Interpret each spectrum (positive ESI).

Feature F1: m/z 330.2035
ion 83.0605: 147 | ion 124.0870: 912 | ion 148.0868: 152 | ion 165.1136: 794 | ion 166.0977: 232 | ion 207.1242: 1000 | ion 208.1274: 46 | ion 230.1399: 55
No confident formula. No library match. Eluted at 832 s.

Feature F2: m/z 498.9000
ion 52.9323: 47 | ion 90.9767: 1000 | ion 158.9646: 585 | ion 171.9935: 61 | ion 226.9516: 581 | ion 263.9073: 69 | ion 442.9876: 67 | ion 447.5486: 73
Probably not a sample metabolite as such: salt cluster ion, C7H3O10F6Na6+. Estimated probability 0.96. Eluted at 832 s.

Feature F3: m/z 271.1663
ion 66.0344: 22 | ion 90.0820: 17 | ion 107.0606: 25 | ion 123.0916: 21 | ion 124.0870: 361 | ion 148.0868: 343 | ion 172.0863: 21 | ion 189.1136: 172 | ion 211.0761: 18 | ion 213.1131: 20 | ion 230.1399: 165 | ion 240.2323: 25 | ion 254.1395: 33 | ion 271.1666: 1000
Best ion formula, uncertain: C14H19N6+. Estimated probability 0.58. Eluted at 832 s.
Fragment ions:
- 271.1666 C14H19N6+ (precursor)
- 254.1395 C14H16N5+ (loss of NH3)
- 230.1399 C12H16N5+ (loss of C2H3N)
- 213.1131 C12H13N4+ (loss of C2H6N2)
- 189.1136 C10H13N4+ (loss of C4H6N2)
- 172.0863 C10H10N3+ (loss of C4H9N3)
- 148.0868 C8H10N3+
- 124.0870 C6H10N3+
- 123.0916 C7H11N2+
- 107.0606 C6H7N2+
- 66.0344 C4H4N+

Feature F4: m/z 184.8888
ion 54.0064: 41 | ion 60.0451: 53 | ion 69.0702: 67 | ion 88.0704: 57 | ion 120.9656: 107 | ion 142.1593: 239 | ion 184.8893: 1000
Likely inorganic or metal-containing ion. A better scan would help confirm this. Estimated probability 0.78. Eluted at 833 s.

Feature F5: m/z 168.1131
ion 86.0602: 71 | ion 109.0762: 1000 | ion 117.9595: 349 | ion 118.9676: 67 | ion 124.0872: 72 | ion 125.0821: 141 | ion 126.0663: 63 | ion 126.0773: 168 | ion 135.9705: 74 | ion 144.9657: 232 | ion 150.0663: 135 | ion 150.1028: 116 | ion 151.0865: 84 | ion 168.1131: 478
Ion C8H14N3O+, likely [M+H]+ of C8H13N3O; structure open. Estimated probability 0.84. Eluted at 833 s.
Candidates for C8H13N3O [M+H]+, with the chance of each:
- 0.12 CC(=O)N(C)CCc1c[nH]cn1 (in silico)
- 0.88 not listed
Fragment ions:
- 168.1131 C8H14N3O+ (precursor)
- 151.0865 C8H11N2O+ (loss of NH3)
- 150.1028 C8H12N3+ (loss of H2O)
- 126.0663 C5H8N3O+ (loss of C3H6)
- 124.0872 C6H10N3+ (loss of C2H4O)
- 109.0762 C6H9N2+ (loss of C2H5NO)
- 86.0602 C4H8NO+ (loss of C4H6N2)

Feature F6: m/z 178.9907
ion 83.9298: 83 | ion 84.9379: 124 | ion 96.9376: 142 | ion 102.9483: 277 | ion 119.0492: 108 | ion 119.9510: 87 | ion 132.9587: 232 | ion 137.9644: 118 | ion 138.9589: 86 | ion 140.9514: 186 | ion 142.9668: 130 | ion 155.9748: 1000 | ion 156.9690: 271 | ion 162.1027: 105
Likely inorganic or metal-containing ion. Estimated probability 0.80. Eluted at 834 s.

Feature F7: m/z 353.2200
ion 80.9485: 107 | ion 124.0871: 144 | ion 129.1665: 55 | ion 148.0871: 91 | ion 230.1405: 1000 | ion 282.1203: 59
No confident formula. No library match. Eluted at 834 s.

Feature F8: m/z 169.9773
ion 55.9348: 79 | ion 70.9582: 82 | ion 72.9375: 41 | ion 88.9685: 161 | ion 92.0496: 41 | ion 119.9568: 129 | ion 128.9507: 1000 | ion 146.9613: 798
Likely inorganic or metal-containing ion. Estimated probability 0.80. Eluted at 836 s.

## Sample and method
MS platform: Q Exactive
Method: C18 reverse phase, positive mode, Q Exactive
Run type: blank
Data set: ONR Primary - Stool
